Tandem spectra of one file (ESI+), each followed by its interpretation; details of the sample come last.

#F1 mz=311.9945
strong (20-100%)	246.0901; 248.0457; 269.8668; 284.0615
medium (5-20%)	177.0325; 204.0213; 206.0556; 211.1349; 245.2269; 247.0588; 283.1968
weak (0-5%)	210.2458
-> Likely inorganic or metal-containing ion. A better scan would help confirm this. (p = 0.78). RT 9 s. CE 35.

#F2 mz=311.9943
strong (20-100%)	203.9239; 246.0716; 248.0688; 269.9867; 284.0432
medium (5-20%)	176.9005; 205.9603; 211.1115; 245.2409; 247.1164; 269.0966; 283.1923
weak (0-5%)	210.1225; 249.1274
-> Likely inorganic or metal-containing ion. A better scan would help confirm this. (p = 0.78). RT 60 s. CE 35.

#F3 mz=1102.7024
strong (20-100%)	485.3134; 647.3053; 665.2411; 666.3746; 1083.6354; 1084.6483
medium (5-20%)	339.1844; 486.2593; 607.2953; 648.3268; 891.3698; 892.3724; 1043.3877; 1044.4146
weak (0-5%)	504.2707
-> Tentatively Aureobasidin A, CCC(C)C1NC(=O)C2CCCN2C(=O)C(Cc2ccccc2)N(C)C(=O)C(Cc2ccccc2)NC(=O)C(C(C)C)N(C)C(=O)C(C(C)CC)OC(=O)C(C(C)(C)O)N(C)C(=O)C(CC(C)C)NC(=O)C(C(C)C)N(C)C1=O or a related isomer (C60H92N8O11, [M+H]+). The selected precursor is its M+1 isotope peak. (p = 0.52). RT 60 s. CE 35.

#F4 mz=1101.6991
strong (20-100%)	485.3178; 647.3568; 665.3970; 1043.4373; 1083.6599
medium (5-20%)	486.3384; 504.2088; 607.2279; 664.7925; 892.3605
weak (0-5%)	339.1778; 391.3484 [C17H43N8O2+]; 891.3447; 970.6189
-> Tentatively Aureobasidin A, CCC(C)C1NC(=O)C2CCCN2C(=O)C(Cc2ccccc2)N(C)C(=O)C(Cc2ccccc2)NC(=O)C(C(C)C)N(C)C(=O)C(C(C)CC)OC(=O)C(C(C)(C)O)N(C)C(=O)C(CC(C)C)NC(=O)C(C(C)C)N(C)C1=O or a related isomer (C60H92N8O11, [M+H]+). (p = 0.52). RT 61 s. CE 35.
Candidates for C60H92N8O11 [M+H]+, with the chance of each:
- Aureobasidin A, CCC(C)C1NC(=O)C2CCCN2C(=O)C(Cc2ccccc2)N(C)C(=O)C(Cc2ccccc2)NC(=O)C(C(C)C)N(C)C(=O)C(C(C)CC)OC(=O)C(C(C)(C)O)N(C)C(=O)C(CC(C)C)NC(=O)C(C(C)C)N(C)C1=O: 0.52
- CCC(C)C1OC(=O)C(C(C)(C)O)N(C)C(=O)C(CC(C)C)NC(=O)C(C(C)C)N(C)C(=O)C(CC(C)C)NC(=O)C2CCCN2C(=O)C(Cc2ccccc2)N(C)C(=O)C(Cc2ccccc2)NC(=O)C(C(C)C)N(C)C1=O: 0.04
- none of these: 0.44

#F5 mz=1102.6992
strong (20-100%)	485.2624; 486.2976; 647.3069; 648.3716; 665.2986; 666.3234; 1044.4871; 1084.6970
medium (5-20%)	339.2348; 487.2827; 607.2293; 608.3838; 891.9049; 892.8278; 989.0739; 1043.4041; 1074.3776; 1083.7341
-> Tentatively Aureobasidin A, CCC(C)C1NC(=O)C2CCCN2C(=O)C(Cc2ccccc2)N(C)C(=O)C(Cc2ccccc2)NC(=O)C(C(C)C)N(C)C(=O)C(C(C)CC)OC(=O)C(C(C)(C)O)N(C)C(=O)C(CC(C)C)NC(=O)C(C(C)C)N(C)C1=O or a related isomer (C60H92N8O11, [M+H]+). The selected precursor is its M+1 isotope peak. (p = 0.52). RT 104 s. CE 35.

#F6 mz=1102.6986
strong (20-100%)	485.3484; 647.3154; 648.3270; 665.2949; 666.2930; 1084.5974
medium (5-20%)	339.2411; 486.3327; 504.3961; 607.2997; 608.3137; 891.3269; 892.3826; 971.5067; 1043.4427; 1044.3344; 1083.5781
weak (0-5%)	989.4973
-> Tentatively Aureobasidin A, CCC(C)C1NC(=O)C2CCCN2C(=O)C(Cc2ccccc2)N(C)C(=O)C(Cc2ccccc2)NC(=O)C(C(C)C)N(C)C(=O)C(C(C)CC)OC(=O)C(C(C)(C)O)N(C)C(=O)C(CC(C)C)NC(=O)C(C(C)C)N(C)C1=O or a related isomer (C60H92N8O11, [M+H]+). The selected precursor is its M+1 isotope peak. (p = 0.52). RT 130 s. CE 35.

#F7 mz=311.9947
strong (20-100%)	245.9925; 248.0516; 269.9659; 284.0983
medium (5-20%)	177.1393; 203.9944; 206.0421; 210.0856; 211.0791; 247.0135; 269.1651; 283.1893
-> Likely inorganic or metal-containing ion. A better scan would help confirm this. (p = 0.78). RT 142 s. CE 35.

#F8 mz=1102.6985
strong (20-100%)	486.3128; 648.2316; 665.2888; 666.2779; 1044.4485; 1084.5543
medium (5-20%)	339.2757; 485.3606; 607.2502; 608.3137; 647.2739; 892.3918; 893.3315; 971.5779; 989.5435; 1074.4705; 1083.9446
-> Tentatively Aureobasidin A, CCC(C)C1NC(=O)C2CCCN2C(=O)C(Cc2ccccc2)N(C)C(=O)C(Cc2ccccc2)NC(=O)C(C(C)C)N(C)C(=O)C(C(C)CC)OC(=O)C(C(C)(C)O)N(C)C(=O)C(CC(C)C)NC(=O)C(C(C)C)N(C)C1=O or a related isomer (C60H92N8O11, [M+H]+). The selected precursor is its M+1 isotope peak. (p = 0.52). RT 153 s. CE 35.

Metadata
Source given for the study: Brassica oleracea var. capitata
Acquired on: LTQ-FT (Thermo Fisher Scientific)
Run details: cultivar: Satsuki Jouou; tissue: leaf; organism: Brassica oleracea var. capitata
Data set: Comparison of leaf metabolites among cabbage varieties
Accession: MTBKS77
